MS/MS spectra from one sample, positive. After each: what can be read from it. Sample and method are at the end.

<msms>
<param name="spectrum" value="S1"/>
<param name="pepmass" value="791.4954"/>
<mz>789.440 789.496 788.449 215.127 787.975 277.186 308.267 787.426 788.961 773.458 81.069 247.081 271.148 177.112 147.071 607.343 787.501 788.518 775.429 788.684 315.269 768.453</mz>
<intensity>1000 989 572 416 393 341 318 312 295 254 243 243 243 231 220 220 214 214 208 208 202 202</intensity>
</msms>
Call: Low-mass fragments fit 81.069 C6H9+. No confident formula. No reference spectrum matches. Retention 352 s.

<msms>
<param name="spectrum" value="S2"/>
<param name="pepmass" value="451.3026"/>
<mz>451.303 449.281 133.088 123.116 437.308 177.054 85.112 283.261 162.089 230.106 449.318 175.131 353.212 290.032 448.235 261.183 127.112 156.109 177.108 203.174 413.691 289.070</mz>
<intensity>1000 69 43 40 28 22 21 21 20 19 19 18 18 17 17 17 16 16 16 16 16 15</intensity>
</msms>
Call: Low-mass fragments fit 127.112 C8H15O+. No confident formula. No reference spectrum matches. Retention 372 s.

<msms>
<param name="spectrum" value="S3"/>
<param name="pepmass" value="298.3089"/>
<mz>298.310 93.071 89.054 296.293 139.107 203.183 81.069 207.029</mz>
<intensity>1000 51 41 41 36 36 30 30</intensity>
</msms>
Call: Tentative composition C19H40NO+. This scan alone may not settle the call. Retention 487 s.

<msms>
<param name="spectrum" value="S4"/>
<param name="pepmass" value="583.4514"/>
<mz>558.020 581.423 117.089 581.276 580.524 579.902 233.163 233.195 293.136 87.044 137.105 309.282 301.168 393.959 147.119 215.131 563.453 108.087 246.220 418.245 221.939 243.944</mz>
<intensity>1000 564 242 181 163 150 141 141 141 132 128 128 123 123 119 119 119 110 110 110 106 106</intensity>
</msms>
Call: Low-mass fragments fit 87.044 C4H7O2+. No confident formula. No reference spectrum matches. Retention 542 s.

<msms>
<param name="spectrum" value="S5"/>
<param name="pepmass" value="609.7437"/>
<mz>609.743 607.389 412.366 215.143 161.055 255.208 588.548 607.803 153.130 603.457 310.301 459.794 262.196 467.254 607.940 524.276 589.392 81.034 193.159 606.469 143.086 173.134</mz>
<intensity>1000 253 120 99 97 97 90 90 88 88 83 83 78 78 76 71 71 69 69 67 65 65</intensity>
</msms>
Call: Low-mass fragments fit 143.086 C11H11+, 81.034 C5H5O+. No confident formula. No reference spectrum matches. Retention 543 s.

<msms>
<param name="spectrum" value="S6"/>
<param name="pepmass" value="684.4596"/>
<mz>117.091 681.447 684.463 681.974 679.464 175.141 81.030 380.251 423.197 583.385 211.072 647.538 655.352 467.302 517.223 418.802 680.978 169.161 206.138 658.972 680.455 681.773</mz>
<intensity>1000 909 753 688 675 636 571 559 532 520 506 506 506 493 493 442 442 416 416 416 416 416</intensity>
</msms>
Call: Tentative composition C37H67NO8P+. Much of the strong signal is not assigned to this ion. Retention 588 s.

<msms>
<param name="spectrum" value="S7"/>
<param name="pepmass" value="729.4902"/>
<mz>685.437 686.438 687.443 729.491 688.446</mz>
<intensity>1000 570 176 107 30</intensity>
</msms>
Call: Tentative formulas, best first: C38H69N2O11+ 0.13. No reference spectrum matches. Retention 603 s.

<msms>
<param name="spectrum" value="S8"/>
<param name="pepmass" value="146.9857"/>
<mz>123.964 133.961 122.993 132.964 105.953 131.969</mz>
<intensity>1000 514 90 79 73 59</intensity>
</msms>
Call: Likely inorganic or metal-containing ion. Retention 631 s.
